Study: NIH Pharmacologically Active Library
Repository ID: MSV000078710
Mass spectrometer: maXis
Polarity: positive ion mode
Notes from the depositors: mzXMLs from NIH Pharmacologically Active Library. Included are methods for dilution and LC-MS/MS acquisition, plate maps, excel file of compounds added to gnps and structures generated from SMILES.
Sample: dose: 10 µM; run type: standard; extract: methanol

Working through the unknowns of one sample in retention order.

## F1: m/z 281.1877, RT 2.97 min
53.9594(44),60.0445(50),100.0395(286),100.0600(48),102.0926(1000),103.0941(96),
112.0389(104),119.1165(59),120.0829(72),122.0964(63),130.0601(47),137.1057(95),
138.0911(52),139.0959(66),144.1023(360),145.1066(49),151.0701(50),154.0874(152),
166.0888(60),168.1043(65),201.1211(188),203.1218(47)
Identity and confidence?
[M+H]+ of C15H24N2O3; a weak lead is Mefexamide, CCN(CC)CCNC(=O)COc1ccc(OC)cc1 or something close to it. A better scan would help confirm this. (p = 0.63).
Ranked candidates for C15H24N2O3 [M+H]+: Mefexamide, CCN(CC)CCNC(=O)COc1ccc(OC)cc1 (0.38) | other (0.62)

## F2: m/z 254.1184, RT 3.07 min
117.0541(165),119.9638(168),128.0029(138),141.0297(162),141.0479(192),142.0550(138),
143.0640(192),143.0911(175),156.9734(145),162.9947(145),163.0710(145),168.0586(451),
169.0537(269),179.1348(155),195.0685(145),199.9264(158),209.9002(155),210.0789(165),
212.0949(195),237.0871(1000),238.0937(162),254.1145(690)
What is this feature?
C12H11N7, seen as [M+H]+; assigned to Triamterene, Nc1nc(N)c2nc(-c3ccccc3)c(N)nc2n1. Some main peaks are unassigned, so the spectrum may be mixed.

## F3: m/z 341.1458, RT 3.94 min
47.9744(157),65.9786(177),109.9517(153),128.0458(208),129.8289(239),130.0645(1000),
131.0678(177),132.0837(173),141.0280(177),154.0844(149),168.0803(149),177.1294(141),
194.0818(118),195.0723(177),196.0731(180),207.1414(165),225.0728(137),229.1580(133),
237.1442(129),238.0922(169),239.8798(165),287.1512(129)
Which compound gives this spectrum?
Ion formula probably C20H22ClN2O+. A better scan would help confirm this. Some main peaks are unassigned, so the spectrum may be mixed.

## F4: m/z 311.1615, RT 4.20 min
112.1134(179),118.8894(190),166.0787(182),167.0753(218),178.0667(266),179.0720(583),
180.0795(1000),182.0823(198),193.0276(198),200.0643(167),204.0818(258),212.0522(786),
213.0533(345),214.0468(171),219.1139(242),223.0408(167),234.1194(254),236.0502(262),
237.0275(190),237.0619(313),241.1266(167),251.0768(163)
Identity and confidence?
[M+H]+ of C19H22N2S; best candidate, uncertain: Pecazine, CN1CCCC(CN2c3ccccc3Sc3ccccc32)C1. (p = 0.58).
Ranked candidates for C19H22N2S [M+H]+: Pecazine, CN1CCCC(CN2c3ccccc3Sc3ccccc32)C1 (0.58) | other (0.42)

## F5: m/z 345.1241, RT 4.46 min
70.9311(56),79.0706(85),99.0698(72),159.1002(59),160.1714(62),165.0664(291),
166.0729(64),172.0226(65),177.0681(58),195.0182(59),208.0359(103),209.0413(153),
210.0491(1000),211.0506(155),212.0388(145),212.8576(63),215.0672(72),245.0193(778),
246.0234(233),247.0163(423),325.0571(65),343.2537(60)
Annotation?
Ion formula probably C19H18N2NaO3+. Another ion of the same compound would help confirm this. Some main peaks are unassigned, so the spectrum may be mixed.

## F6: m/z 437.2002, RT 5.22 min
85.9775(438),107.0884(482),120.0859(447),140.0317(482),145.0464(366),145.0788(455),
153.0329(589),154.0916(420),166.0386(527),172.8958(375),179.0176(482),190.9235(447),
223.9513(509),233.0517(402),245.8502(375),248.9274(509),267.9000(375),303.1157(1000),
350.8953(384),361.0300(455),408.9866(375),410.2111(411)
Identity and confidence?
Ion formula probably C24H31ClN2NaO2+. Another ion of the same compound would help confirm this.

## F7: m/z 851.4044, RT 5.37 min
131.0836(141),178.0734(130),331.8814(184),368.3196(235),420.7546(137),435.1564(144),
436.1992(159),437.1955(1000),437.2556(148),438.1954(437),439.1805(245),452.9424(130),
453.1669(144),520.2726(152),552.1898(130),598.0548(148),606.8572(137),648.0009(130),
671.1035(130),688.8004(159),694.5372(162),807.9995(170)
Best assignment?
Ion formula probably C48H60NaO12+. A better scan would help confirm this. (p = 0.72)

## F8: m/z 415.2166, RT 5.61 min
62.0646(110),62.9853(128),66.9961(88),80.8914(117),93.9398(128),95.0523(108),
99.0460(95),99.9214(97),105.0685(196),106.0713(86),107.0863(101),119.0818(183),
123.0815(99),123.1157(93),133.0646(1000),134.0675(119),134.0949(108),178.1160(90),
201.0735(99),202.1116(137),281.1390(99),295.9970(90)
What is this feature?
Ion formula probably C24H31O6+. A better scan would help confirm this. (p = 0.71)

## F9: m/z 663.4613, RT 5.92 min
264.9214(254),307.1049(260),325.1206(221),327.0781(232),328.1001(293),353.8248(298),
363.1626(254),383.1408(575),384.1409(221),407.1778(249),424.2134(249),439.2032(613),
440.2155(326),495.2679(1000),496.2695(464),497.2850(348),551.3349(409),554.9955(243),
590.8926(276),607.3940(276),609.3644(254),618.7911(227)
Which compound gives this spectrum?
Losses from the precursor: C4H8 to 607.3940. Ion formula probably C42H64O4P+. A better scan would help confirm this.

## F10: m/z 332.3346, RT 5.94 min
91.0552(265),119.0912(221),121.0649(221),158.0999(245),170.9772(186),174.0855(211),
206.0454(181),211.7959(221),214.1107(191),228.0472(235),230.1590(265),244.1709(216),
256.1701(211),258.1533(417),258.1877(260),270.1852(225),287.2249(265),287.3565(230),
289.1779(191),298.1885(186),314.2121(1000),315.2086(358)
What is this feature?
Ion formula probably C23H42N+. A better scan would help confirm this. Some main peaks are unassigned, so the spectrum may be mixed.

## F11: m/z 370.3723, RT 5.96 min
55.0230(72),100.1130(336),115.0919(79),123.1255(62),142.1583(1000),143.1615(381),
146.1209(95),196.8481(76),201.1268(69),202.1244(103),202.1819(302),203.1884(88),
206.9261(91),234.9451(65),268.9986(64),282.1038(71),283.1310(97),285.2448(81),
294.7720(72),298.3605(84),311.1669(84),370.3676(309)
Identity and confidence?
Ion formula probably C23H48NO2+. A better scan would help confirm this. (p = 0.73)

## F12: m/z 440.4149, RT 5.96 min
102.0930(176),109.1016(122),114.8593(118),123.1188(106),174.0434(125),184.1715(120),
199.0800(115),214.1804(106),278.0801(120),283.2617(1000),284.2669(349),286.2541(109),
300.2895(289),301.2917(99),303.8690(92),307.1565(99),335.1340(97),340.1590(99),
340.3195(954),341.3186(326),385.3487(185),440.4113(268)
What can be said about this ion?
Ion C27H54NO3+, likely [M+H]+ of C27H53NO3; structure open. A better scan would help confirm this. (p = 0.72).
Ranked candidates for C27H53NO3 [M+H]+: CCCCCCCCCCCCCCCC(=O)OCCN1C(C)(C)CC(O)CC1(C)C (in silico) (0.15) | other (0.85)

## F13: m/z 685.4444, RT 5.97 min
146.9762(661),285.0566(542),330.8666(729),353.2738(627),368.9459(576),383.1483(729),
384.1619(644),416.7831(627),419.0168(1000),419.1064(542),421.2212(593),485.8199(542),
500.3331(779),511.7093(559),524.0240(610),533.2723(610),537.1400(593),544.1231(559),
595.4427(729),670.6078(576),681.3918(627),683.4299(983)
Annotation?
Ion formula probably C42H63NaO4P+. Another ion of the same compound would help confirm this. Some main peaks are unassigned, so the spectrum may be mixed.

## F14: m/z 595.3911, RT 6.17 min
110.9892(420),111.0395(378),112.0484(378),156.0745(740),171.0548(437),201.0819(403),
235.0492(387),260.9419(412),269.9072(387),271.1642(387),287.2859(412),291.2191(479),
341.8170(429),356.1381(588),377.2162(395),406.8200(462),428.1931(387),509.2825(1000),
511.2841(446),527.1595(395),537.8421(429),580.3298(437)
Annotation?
Ion formula probably C33H55O9+. A better scan would help confirm this.

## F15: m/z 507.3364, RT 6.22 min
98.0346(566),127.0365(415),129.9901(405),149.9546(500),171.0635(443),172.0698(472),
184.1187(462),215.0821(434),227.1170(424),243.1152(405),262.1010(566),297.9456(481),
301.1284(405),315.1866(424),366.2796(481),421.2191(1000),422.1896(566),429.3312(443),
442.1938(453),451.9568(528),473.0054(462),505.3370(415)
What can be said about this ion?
Ion formula probably C29H47O7+. A better scan would help confirm this.

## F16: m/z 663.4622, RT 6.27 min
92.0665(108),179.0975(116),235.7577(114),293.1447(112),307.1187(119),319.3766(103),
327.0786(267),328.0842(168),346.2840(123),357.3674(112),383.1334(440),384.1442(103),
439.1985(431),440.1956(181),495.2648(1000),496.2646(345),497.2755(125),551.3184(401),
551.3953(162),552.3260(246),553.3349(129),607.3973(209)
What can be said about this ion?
Losses from the precursor: C4H8 to 607.3973. Ion formula probably C42H64O4P+. A better scan would help confirm this.

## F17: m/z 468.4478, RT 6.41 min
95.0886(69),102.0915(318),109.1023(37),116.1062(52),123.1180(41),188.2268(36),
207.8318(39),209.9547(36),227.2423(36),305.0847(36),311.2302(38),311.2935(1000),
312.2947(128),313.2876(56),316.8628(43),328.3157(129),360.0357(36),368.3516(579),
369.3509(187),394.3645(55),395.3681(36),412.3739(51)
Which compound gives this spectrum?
[M+H]+ of C29H57NO3; a weak lead is CCCCCCCCCCCCCCCCCC(=O)OCCN1C(C)(C)CC(O)CC1(C)C or something close to it. (p = 0.65).
Ranked candidates for C29H57NO3 [M+H]+: CCCCCCCCCCCCCCCCCC(=O)OCCN1C(C)(C)CC(O)CC1(C)C (0.65) | other (0.35)

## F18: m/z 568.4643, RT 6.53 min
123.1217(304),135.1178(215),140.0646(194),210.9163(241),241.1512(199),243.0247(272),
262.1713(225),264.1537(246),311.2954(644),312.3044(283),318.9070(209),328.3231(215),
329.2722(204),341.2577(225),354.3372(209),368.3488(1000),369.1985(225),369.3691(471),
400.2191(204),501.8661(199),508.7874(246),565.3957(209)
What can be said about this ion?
Ion formula probably C33H62NO6+. A better scan would help confirm this.

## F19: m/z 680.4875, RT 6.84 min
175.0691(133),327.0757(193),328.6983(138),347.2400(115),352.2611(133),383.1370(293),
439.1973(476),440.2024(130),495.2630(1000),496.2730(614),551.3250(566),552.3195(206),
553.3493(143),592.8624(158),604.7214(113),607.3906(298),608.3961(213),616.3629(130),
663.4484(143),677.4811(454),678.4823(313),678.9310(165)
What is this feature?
Ion formula probably C42H67NO4P+. Another ion of the same compound would help confirm this. (p = 0.71)

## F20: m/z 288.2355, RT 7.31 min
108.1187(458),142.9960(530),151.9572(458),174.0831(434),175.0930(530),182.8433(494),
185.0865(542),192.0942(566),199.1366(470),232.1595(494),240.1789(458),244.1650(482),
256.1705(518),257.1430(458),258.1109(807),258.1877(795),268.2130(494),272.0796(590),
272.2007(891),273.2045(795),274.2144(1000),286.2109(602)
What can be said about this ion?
Ion formula probably C19H30NO+. A better scan would help confirm this. Some main peaks are unassigned, so the spectrum may be mixed.

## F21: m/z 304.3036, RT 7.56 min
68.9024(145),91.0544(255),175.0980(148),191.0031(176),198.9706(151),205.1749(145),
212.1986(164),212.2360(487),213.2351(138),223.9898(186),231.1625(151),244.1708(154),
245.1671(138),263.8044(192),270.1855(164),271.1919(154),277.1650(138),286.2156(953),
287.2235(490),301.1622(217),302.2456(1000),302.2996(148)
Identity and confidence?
Ion formula probably C21H38N+. A better scan would help confirm this. Some main peaks are unassigned, so the spectrum may be mixed.

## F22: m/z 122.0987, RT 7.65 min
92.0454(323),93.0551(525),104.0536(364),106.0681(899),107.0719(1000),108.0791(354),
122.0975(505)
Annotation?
[M+H]+ of C8H11N; best candidate, uncertain: N,N-Dimethylaniline, CN(C)c1ccccc1.
